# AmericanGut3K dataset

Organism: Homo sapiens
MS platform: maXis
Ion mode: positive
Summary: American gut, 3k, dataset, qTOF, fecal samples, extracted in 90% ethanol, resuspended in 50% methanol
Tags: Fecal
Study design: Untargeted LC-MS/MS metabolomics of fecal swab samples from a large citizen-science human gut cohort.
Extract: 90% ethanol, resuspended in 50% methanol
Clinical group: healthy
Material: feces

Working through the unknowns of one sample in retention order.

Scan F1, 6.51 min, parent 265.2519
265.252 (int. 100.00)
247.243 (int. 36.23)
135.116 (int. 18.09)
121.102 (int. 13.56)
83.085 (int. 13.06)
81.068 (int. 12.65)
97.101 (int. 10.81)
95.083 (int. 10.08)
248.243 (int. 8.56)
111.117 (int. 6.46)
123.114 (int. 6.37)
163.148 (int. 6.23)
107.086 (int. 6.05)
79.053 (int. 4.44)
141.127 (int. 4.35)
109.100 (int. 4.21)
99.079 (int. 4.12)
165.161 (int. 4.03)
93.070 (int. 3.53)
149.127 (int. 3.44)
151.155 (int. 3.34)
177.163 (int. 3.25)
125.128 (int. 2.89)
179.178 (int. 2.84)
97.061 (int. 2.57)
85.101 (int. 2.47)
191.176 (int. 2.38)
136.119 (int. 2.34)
Composition C18H33O+; not identified further. Class: Fatty Acyls.
Annotated peaks: 79.053 C6H7+ loss of C12H26O; 83.085 C6H11+ loss of C12H22O; 85.101 C6H13+ loss of C12H20O; 93.070 C7H9+ loss of C11H24O; 97.101 C7H13+ loss of C11H20O; 107.086 C8H11+ loss of C10H22O; 109.100 C8H13+ loss of C10H20O; 111.117 C8H15+ loss of C10H18O; 135.116 C10H15+ loss of C8H18O; 141.127 C9H17O+ loss of C9H16; 163.148 C12H19+ loss of C6H14O; 177.163 C13H21+ loss of C5H12O; 179.178 C13H23+ loss of C5H10O; 247.243 C18H31+ loss of H2O; 265.252 C18H33O+ precursor

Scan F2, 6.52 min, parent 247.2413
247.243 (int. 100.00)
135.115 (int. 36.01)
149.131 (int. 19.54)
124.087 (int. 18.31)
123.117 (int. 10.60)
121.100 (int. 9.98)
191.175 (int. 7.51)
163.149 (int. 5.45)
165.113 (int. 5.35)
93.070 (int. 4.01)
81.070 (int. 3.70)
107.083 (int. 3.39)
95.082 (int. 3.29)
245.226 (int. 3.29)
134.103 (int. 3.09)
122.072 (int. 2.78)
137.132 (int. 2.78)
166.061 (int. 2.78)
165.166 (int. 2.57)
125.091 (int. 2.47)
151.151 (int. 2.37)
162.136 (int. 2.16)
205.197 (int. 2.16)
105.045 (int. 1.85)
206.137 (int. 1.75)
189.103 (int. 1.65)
Composition C18H31+; not identified further. This scan alone may not settle the call.

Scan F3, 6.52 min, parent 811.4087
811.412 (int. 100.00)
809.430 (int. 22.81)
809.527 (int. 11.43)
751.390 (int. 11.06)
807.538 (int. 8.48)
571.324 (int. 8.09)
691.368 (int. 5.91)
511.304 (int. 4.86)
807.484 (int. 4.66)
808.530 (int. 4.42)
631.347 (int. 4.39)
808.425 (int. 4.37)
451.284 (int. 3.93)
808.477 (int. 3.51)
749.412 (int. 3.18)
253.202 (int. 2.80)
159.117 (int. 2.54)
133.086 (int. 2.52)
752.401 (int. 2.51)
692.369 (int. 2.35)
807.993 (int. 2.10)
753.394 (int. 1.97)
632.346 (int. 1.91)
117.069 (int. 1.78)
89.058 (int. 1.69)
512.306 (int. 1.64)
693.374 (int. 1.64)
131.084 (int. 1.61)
Tentative composition C39H64NaO16+. This scan alone may not settle the call.
